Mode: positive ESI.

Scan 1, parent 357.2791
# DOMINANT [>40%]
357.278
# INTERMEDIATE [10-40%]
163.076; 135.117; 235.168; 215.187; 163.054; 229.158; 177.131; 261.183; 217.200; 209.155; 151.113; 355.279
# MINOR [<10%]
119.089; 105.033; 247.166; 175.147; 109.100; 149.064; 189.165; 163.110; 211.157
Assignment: Ion formula C24H37O2+; adduct and structure open. RT 4.9 min.

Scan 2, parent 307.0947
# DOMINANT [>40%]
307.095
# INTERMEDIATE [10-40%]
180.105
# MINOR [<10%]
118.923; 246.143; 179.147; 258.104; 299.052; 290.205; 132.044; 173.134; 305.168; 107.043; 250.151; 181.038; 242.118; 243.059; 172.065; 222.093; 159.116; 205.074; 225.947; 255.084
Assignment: Tentative composition C17H16NaO4+. A better scan would help confirm this. RT 4.9 min.

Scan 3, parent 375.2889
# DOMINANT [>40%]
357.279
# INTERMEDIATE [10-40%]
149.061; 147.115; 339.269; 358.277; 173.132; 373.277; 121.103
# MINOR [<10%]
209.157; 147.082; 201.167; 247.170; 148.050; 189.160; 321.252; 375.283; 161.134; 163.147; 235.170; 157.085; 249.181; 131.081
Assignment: C24H39O3+; most likely C24H38O3 as [M+H]+. No structure assigned. Likely class: Steroids and steroid derivatives. RT 4.9 min.
Assigned peaks: 163.147: C12H19+; 173.132: C13H17+; 235.170: C15H23O2+ (C9H16O lost); 247.170: C16H23O2+ (C8H16O lost); 339.269: C24H35O+ (2 H2O lost); 357.279: C24H37O2+ (H2O lost)

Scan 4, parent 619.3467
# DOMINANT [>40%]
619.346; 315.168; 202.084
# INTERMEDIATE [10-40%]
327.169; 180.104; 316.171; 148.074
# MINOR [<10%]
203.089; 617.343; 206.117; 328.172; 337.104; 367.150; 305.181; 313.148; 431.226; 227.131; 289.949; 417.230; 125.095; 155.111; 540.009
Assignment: Tentatively Stercobilinogen, CCC1C(=O)NC(Cc2[nH]c(Cc3[nH]c(CC4NC(=O)C(C)C4CC)c(C)c3CCC(=O)O)c(CCC(=O)O)c2C)C1C (C33H48N4O6, [M+Na]+). RT 4.7 min.
Structure candidates for C33H48N4O6 [M+Na]+, most likely first: Stercobilinogen, CCC1C(=O)NC(Cc2[nH]c(Cc3[nH]c(CC4NC(=O)C(C)C4CC)c(C)c3CCC(=O)O)c(CCC(=O)O)c2C)C1C 0.70; none of these 0.30
Assigned peaks: 148.074: C7H11NNaO+; 202.084: C10H13NNaO2+; 206.117: C12H16NO2+; 315.168: C16H24N2NaO3+; 337.104: C18H18NaO5+; 367.150: C20H24NaO5+

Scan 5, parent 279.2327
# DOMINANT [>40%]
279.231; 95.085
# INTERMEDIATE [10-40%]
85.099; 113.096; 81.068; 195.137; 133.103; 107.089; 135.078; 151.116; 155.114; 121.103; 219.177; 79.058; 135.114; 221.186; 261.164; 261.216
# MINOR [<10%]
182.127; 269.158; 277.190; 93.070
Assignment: Ion formula C18H31O2+; adduct and structure open. RT 4.7 min.

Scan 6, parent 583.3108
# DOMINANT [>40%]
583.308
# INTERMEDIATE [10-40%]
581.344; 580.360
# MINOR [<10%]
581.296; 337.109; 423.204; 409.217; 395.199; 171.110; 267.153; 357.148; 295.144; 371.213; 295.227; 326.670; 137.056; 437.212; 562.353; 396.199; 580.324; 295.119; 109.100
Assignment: Tentative composition C28H48NaO11+. This ion alone may not settle the call. RT 4.8 min.

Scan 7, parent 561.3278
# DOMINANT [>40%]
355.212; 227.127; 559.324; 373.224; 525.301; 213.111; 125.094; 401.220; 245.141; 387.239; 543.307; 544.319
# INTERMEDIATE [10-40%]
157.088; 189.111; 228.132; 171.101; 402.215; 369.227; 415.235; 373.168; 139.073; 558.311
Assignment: Tentative composition C28H49O11+. A better scan would help confirm this. RT 4.8 min.

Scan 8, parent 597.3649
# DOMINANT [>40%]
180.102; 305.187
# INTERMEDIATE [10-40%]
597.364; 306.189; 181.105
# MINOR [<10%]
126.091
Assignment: Likely Stercobilinogen, CCC1C(=O)NC(Cc2[nH]c(Cc3[nH]c(CC4NC(=O)C(C)C4CC)c(C)c3CCC(=O)O)c(CCC(=O)O)c2C)C1C (C33H48N4O6, [M+H]+). RT 4.7 min.
Structure candidates for C33H48N4O6 [M+H]+, most likely first: Stercobilinogen, CCC1C(=O)NC(Cc2[nH]c(Cc3[nH]c(CC4NC(=O)C(C)C4CC)c(C)c3CCC(=O)O)c(CCC(=O)O)c2C)C1C 0.72; none of these 0.28
Assigned peaks: 180.102: C10H14NO2+; 305.187: C17H25N2O3+; 597.364: precursor

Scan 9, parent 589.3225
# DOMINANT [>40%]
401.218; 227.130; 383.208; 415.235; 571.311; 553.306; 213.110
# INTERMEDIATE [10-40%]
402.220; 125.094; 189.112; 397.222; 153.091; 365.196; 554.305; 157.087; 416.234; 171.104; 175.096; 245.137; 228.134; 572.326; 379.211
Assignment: Ion formula C29H49O12+; adduct and structure open. A better scan would help confirm this. RT 4.9 min.

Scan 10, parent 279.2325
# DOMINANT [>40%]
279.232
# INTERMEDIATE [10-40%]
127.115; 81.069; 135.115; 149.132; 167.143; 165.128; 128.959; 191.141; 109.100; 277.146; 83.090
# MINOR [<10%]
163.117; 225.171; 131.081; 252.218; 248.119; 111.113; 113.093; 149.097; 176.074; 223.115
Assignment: Ion formula C18H31O2+; adduct and structure open. RT 4.8 min.

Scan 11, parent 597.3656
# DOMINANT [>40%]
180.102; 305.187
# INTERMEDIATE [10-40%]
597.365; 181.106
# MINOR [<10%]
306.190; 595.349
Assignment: Likely Stercobilinogen, CCC1C(=O)NC(Cc2[nH]c(Cc3[nH]c(CC4NC(=O)C(C)C4CC)c(C)c3CCC(=O)O)c(CCC(=O)O)c2C)C1C (C33H48N4O6, [M+H]+). RT 4.7 min.
Structure candidates for C33H48N4O6 [M+H]+, most likely first: Stercobilinogen, CCC1C(=O)NC(Cc2[nH]c(Cc3[nH]c(CC4NC(=O)C(C)C4CC)c(C)c3CCC(=O)O)c(CCC(=O)O)c2C)C1C 0.72; none of these 0.28
Assigned peaks: 180.102: C10H14NO2+; 305.187: C17H25N2O3+; 597.365: precursor

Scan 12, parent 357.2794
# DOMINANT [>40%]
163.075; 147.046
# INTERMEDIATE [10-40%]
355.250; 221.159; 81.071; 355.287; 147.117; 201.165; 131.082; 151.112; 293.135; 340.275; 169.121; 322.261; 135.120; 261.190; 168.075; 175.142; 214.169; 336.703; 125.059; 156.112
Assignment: Small ions: 151.112 C10H15O+, 147.117 C11H15+. No confident formula. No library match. RT 4.9 min.

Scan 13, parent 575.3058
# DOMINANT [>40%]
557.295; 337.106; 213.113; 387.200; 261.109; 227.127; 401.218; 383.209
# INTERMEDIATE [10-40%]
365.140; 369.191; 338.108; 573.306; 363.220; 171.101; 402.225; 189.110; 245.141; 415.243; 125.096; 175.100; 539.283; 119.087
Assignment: Tentative composition C28H47O12+. A better scan would help confirm this. RT 4.7 min.

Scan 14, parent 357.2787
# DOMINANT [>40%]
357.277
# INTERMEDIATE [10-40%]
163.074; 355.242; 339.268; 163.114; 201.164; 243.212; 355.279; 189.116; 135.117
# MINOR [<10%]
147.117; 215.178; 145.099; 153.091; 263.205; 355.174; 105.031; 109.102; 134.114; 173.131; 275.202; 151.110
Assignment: Tentative composition C24H37O2+. RT 4.9 min.

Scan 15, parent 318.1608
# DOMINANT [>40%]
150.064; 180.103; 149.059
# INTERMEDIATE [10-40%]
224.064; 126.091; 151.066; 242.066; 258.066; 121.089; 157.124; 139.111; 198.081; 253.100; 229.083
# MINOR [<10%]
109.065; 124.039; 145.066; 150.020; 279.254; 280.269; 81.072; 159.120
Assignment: Small ions: 109.065 C7H9O+. No confident formula. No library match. RT 4.7 min.

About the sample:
Organism or sample type: Homo sapiens
Instrument: maXis
Material: feces
Data set: Danone fermentation study
